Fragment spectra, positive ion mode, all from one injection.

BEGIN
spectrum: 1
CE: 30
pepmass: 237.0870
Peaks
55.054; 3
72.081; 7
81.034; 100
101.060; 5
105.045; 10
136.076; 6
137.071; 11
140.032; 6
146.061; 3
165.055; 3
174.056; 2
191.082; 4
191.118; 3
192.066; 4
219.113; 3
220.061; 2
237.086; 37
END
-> Fragments with one fitting formula: 137.071 C7H9N2O+, 136.076 C8H10NO+, 105.045 C6H5N2+, 81.034 C5H5O+, 72.081 C4H10N+.

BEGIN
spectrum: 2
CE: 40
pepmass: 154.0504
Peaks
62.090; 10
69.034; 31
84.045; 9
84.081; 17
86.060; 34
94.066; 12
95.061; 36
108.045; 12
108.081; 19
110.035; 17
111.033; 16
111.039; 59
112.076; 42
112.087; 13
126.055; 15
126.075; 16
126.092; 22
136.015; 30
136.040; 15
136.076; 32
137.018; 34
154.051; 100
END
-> Losses from the precursor: H2O to 136.040, CO to 126.055, CH2O2 to 108.045. Fragments with one fitting formula: 136.040 C7H6NO2+, 126.055 C6H8NO2+, 110.035 C4H4N3O+, 108.045 C6H6NO+, 94.066 C6H8N+, 84.045 C4H6NO+, 69.034 C4H5O+.

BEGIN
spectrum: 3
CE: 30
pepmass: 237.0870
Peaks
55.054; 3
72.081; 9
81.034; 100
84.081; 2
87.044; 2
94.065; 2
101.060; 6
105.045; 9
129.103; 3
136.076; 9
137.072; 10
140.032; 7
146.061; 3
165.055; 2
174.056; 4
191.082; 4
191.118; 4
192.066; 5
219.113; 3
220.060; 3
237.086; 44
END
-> Fragments with one fitting formula: 137.072 C7H9N2O+, 136.076 C8H10NO+, 105.045 C6H5N2+, 101.060 C5H9O2+, 81.034 C5H5O+, 72.081 C4H10N+.

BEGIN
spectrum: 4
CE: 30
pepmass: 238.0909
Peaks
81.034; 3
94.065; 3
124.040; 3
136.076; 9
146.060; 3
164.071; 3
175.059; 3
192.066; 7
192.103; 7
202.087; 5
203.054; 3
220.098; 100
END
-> Reads as calcium adduct ion (CaC6H20N3O2S+).

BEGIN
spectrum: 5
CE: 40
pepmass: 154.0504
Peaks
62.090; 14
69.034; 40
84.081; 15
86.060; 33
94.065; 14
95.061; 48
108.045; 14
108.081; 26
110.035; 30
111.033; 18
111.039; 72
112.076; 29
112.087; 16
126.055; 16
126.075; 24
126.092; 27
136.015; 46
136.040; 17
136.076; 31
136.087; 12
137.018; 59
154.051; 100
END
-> Losses from the precursor: H2O to 136.040, CO to 126.055, CH2O2 to 108.045. Fragments with one fitting formula: 136.040 C7H6NO2+, 126.055 C6H8NO2+, 110.035 C4H4N3O+, 108.045 C6H6NO+, 94.065 C6H8N+, 69.034 C4H5O+.

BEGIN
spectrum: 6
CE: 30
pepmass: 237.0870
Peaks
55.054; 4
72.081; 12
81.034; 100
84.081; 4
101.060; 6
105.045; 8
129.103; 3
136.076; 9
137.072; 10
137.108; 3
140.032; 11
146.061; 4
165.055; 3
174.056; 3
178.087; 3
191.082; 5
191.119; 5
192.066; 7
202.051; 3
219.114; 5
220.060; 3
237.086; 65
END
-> Fragments with one fitting formula: 137.072 C7H9N2O+, 136.076 C8H10NO+, 105.045 C6H5N2+, 101.060 C5H9O2+, 81.034 C5H5O+, 72.081 C4H10N+.

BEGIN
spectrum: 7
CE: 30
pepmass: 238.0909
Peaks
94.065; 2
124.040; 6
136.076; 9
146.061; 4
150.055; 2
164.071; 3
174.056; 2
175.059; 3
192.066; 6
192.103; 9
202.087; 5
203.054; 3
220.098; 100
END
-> Reads as calcium adduct ion (CaC6H20N3O2S+).

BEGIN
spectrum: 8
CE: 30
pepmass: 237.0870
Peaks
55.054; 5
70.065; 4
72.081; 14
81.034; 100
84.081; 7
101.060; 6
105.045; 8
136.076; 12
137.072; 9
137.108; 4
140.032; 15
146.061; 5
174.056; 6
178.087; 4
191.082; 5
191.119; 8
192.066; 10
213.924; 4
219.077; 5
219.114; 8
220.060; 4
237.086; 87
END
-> Losses from the precursor: CH3NO to 192.066. Fragments with one fitting formula: 137.072 C7H9N2O+, 136.076 C8H10NO+, 105.045 C6H5N2+, 101.060 C5H9O2+, 84.081 C5H10N+, 81.034 C5H5O+, 72.081 C4H10N+.

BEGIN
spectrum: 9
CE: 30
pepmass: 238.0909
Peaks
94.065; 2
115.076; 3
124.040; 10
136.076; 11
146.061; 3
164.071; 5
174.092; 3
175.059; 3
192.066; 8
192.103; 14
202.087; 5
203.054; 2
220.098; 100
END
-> Fragments with one fitting formula: 136.076 C8H10NO+, 124.040 C6H6NO2+.

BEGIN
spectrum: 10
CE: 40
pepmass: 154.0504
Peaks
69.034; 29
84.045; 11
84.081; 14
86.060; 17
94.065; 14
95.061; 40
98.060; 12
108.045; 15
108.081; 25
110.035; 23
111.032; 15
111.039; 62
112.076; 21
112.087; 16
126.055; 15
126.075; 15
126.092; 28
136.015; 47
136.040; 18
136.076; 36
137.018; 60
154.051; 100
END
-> Losses from the precursor: H2O to 136.040, CO to 126.055, CH2O2 to 108.045. Fragments with one fitting formula: 136.040 C7H6NO2+, 126.055 C6H8NO2+, 110.035 C4H4N3O+, 108.045 C6H6NO+, 98.060 C5H8NO+, 94.065 C6H8N+, 84.045 C4H6NO+, 69.034 C4H5O+.

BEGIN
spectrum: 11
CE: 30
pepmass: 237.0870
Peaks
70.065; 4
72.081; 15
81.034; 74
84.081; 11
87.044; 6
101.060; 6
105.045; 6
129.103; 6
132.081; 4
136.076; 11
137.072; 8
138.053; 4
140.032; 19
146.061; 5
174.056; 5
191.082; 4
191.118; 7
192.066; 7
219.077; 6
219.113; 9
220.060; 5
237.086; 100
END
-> Losses from the precursor: CH3NO to 192.066. Fragments with one fitting formula: 137.072 C7H9N2O+, 136.076 C8H10NO+, 105.045 C6H5N2+, 101.060 C5H9O2+, 87.044 C4H7O2+, 84.081 C5H10N+, 81.034 C5H5O+, 72.081 C4H10N+.

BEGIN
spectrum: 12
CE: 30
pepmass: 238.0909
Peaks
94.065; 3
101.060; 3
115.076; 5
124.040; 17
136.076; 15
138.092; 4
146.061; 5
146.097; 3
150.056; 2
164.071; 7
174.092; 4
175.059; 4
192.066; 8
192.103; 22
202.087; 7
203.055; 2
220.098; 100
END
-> Fragments with one fitting formula: 136.076 C8H10NO+, 124.040 C6H6NO2+.

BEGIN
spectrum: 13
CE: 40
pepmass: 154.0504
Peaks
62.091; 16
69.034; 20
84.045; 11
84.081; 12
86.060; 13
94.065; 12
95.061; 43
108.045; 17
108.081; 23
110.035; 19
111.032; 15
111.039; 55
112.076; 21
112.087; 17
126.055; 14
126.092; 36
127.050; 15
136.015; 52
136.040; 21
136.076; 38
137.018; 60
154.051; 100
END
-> Losses from the precursor: H2O to 136.040, CO to 126.055, CH2O2 to 108.045. Fragments with one fitting formula: 136.040 C7H6NO2+, 126.055 C6H8NO2+, 110.035 C4H4N3O+, 108.045 C6H6NO+, 94.065 C6H8N+, 84.045 C4H6NO+, 69.034 C4H5O+.

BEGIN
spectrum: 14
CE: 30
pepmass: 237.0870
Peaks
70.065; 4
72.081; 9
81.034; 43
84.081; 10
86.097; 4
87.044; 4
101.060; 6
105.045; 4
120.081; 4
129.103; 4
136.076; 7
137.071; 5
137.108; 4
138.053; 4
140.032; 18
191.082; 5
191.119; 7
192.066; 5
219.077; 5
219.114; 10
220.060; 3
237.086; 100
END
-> Losses from the precursor: H2O to 219.077, CH3NO to 192.066, CH2O2 to 191.082. Fragments with one fitting formula: 136.076 C8H10NO+, 120.081 C8H10N+, 101.060 C5H9O2+, 87.044 C4H7O2+, 84.081 C5H10N+, 81.034 C5H5O+, 72.081 C4H10N+, 70.065 C4H8N+.

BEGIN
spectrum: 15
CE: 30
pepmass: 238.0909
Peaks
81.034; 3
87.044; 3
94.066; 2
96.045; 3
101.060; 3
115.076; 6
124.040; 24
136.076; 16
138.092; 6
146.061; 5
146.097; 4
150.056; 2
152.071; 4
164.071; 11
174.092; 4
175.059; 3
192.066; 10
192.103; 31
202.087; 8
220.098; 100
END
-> Fragments with one fitting formula: 146.061 C9H8NO+, 138.092 C8H12NO+, 136.076 C8H10NO+, 124.040 C6H6NO2+.

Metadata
MS platform: Thermo Orbitrap Exploris 480
Run details: clinical group: healthy control; material: feces; extract: 50% methanol, C18 solid phase extraction; sample source: Fecal sample; chromatography: Reversed phase; CORTECS UPLC T3 (50 x 2.1mm, 1.6um); condition: Control
Project: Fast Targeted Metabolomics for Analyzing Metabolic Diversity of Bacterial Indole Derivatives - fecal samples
